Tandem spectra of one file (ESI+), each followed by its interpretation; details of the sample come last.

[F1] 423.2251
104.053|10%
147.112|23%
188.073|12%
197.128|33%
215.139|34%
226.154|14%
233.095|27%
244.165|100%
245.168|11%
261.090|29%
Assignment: By mass alone: 147.112 C6H15N2O2+. Formula: undetermined. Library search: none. Observed at 2.9 min.

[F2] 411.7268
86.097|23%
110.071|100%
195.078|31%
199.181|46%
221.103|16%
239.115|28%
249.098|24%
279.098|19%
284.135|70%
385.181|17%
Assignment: By mass alone: 86.097 C5H12N+. Formula: undetermined. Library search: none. Observed at 2.5 min.

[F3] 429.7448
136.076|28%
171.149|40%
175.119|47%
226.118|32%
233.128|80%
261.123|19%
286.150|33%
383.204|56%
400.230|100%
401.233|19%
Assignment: By mass alone: 171.149 C9H19N2O+, 136.076 C8H10NO+. Formula: undetermined. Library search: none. Observed at 2.6 min.

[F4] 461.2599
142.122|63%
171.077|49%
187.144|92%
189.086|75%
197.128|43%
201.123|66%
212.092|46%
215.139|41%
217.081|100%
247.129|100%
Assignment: Likely formula C20H36N4O8 ([M+H]+, ion C20H37N4O8+). Class: Polypeptides. Confidence 0.96. Observed at 2.8 min.
Fragment ions: 142.122 C8H16NO+ | 171.077 C7H11N2O3+ | 187.144 C9H19N2O2+ | 189.086 C7H13N2O4+ | 197.128 C10H17N2O2+ | 201.123 C9H17N2O3+ | 212.092 C10H14NO4+ | 215.139 C10H19N2O3+ | 247.129 C10H19N2O5+

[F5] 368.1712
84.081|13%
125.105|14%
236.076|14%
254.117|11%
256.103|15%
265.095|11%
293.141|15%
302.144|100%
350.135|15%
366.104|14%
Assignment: Precursor loses C2H5NO2 to 293.141. By mass alone: 84.081 C5H10N+. Formula: undetermined. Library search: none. Observed at 2.4 min.

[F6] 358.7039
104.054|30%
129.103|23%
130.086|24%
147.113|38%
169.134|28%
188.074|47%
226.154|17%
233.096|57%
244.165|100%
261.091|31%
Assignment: By mass alone: 147.113 C6H15N2O2+, 130.086 C6H12NO2+, 129.103 C6H13N2O+. Formula: undetermined. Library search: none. Observed at 2.7 min.

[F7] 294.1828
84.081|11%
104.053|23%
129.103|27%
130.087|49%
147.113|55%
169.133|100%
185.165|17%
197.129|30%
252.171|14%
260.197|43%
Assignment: By mass alone: 147.113 C6H15N2O2+, 130.087 C6H12NO2+, 129.103 C6H13N2O+, 84.081 C5H10N+. Formula: undetermined. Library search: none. Observed at 2.7 min.

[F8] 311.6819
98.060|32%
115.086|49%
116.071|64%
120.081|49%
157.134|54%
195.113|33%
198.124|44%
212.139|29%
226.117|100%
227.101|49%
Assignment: By mass alone: 98.060 C5H8NO+. Formula: undetermined. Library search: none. Observed at 2.6 min.

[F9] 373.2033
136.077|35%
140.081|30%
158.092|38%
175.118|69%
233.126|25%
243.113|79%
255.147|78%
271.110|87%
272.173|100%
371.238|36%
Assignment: By mass alone: 158.092 C6H12N3O2+. Formula: undetermined. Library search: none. Observed at 2.4 min.

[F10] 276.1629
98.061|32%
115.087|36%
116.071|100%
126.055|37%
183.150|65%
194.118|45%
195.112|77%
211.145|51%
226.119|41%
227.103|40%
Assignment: By mass alone: 116.071 C5H10NO2+, 98.061 C5H8NO+. Formula: undetermined. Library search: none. Observed at 2.5 min.

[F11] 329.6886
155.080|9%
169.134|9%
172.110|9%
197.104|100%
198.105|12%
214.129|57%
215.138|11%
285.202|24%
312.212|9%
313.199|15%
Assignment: Formula: undetermined. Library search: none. Observed at 2.7 min.

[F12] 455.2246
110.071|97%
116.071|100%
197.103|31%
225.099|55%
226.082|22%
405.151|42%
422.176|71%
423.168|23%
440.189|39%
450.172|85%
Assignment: By mass alone: 116.071 C5H10NO2+. Formula: undetermined. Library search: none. Observed at 2.6 min.

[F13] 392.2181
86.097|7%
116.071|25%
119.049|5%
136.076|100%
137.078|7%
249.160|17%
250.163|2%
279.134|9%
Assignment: Tentatively Ile-Tyr-Pro, CCC(C)C(N)C(=O)NC(Cc1ccc(O)cc1)C(=O)N1CCCC1C(=O)O or a related isomer (C20H29N3O5, [M+H]+). Class: Carboxylic acids and derivatives. Confidence 0.52. Observed at 2.5 min.
Ranked candidates for C20H29N3O5 [M+H]+: 6% Leu-Tyr-Pro, CC(C)CC(N)C(=O)NC(Cc1ccc(O)cc1)C(=O)N1CCCC1C(=O)O | 4% Ile-Tyr-Pro, CCC(C)C(N)C(=O)NC(Cc1ccc(O)cc1)C(=O)N1CCCC1C(=O)O | 90% something else
Fragment ions: 86.097 C5H12N+ | 116.071 C5H10NO2+ | 119.049 C8H7O+ | 136.076 C8H10NO+ | 249.160 C14H21N2O2+ | 279.134 C14H19N2O4+

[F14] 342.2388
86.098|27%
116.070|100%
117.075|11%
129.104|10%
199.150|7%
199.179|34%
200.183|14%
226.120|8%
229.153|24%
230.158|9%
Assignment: Likely formula C17H31N3O4 ([M+H]+, ion C17H32N3O4+). Observed at 2.8 min.

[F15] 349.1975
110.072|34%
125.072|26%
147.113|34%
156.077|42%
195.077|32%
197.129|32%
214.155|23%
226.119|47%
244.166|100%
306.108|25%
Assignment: By mass alone: 147.113 C6H15N2O2+, 125.072 C6H9N2O+. Formula: undetermined. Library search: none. Observed at 2.3 min.

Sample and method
Species: Homo sapiens
Acquired on: maXis
Run details: material: breast milk; extract: methanol-water (4:1); clinical group: healthy; method: positive ESI, C18 RP-UPLC, maXis Impact, 5 uL injection
